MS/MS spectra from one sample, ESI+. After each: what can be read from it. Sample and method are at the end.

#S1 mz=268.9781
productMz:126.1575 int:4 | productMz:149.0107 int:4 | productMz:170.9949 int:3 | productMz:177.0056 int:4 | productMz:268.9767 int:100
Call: Reads as inorganic or metal-containing ion. This scan alone may not settle the call. Confidence 0.78. tR 181 s.

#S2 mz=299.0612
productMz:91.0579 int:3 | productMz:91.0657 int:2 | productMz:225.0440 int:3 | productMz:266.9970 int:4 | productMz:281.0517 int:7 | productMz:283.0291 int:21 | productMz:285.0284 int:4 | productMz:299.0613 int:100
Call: Reads as metal adduct ion. Confidence 0.52. tR 182 s.

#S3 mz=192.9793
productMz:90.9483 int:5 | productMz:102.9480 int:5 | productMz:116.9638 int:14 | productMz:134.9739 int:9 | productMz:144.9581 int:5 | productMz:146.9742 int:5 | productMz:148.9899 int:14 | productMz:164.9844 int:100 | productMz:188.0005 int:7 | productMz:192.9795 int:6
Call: Reads as inorganic or metal-containing ion. Confidence 0.80. tR 184 s.

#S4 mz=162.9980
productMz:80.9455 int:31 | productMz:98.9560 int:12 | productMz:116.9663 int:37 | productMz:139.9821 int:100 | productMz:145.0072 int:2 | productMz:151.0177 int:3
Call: Reads as inorganic or metal-containing ion. Confidence 0.80. tR 184 s.

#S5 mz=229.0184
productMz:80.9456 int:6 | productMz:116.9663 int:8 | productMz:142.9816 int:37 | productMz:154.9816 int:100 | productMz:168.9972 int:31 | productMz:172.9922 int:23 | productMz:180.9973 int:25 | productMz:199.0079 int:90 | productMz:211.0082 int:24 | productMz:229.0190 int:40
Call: Neutral losses: H2O to 211.0082, CH2O to 199.0079, C2H4O2 to 168.9972. tR 186 s.

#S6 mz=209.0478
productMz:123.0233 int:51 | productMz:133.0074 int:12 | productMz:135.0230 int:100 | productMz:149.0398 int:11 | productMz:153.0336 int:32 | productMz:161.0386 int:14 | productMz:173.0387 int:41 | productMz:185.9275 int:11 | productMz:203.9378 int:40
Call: Reads as calcium adduct ion (CaC9H13O3+). Confidence 0.57. tR 187 s.

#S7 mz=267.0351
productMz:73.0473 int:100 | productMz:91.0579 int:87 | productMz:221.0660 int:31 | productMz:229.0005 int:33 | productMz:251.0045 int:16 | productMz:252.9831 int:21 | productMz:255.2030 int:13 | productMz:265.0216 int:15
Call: Reads as metal adduct ion. This scan alone may not settle the call. Confidence 0.95. tR 187 s.

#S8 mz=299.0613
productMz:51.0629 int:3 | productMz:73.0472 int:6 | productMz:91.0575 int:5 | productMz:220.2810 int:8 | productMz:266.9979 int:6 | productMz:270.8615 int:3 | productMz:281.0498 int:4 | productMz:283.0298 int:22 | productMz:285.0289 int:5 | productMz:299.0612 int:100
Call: Reads as metal adduct ion. Confidence 0.52. tR 187 s.

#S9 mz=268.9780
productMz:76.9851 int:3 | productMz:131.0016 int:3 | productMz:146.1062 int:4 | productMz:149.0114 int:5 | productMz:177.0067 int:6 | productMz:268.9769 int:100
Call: Reads as inorganic or metal-containing ion. This scan alone may not settle the call. Confidence 0.78. tR 187 s.

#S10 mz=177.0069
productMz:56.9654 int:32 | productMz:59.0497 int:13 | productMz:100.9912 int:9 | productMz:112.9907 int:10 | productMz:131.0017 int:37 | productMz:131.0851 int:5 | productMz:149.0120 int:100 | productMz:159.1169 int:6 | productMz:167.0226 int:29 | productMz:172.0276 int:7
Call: Reads as calcium adduct ion (CaC4H9O5+). Confidence 0.97. tR 188 s.

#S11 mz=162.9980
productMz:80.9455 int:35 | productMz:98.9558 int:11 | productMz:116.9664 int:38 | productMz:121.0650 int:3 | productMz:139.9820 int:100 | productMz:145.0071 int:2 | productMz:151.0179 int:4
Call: Reads as inorganic or metal-containing ion. Confidence 0.80. tR 189 s.

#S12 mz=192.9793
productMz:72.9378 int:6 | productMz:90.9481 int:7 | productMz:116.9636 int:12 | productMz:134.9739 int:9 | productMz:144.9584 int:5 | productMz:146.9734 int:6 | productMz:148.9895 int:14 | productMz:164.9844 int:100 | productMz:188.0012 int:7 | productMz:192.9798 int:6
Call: Reads as inorganic or metal-containing ion. Confidence 0.80. tR 189 s.

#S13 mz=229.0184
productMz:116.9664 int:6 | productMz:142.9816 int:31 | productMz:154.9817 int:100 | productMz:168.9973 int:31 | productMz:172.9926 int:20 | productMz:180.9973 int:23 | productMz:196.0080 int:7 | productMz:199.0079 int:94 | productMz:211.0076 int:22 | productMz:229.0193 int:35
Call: Neutral losses: H2O to 211.0076, CH2O to 199.0079, C2H4O2 to 168.9973. tR 191 s.

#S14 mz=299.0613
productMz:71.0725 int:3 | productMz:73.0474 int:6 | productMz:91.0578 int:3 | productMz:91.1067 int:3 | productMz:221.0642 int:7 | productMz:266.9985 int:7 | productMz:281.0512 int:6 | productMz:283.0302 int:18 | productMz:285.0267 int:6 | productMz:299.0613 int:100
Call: Reads as metal adduct ion. Confidence 0.52. tR 193 s.

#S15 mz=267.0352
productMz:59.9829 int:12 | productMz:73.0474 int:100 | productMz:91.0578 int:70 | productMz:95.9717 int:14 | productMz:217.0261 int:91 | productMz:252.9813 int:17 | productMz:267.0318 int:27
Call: Reads as metal adduct ion. This scan alone may not settle the call. Confidence 0.95. tR 193 s.

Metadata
Organism: Escherichia coli
Acquired on: Q Exactive HF
Preparation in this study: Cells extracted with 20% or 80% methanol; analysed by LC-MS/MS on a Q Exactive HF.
Extract: 20% methanol
Strain: BW25113
Genotype: wild type
Dataset: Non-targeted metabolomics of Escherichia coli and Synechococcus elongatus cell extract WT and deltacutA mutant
